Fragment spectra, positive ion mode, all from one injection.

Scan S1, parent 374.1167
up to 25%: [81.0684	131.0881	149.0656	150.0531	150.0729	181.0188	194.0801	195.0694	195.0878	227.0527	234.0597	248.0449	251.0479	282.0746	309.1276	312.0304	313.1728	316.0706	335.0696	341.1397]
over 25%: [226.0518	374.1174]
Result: Tentative composition C18H20N3O4S+. Retention 4.3 min.

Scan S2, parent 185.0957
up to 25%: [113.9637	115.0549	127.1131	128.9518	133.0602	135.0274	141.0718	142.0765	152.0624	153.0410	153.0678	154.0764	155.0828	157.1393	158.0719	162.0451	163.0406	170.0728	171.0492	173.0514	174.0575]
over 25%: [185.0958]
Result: Tentative composition C13H13O+. Retention 5.6 min.

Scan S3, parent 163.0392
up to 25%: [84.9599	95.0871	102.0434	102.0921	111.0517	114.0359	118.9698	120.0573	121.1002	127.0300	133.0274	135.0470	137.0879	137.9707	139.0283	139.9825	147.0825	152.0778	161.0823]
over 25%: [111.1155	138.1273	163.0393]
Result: Tentative composition C9H7O3+. A better scan would help confirm this. Retention 5.2 min.

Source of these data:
Organism or sample type: Homo sapiens
MS platform: maXis 4G
Preparation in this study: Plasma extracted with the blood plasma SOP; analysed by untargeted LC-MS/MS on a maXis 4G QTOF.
Material: blood plasma
Clinical group: healthy
Project: Nobel twin study blood plasma
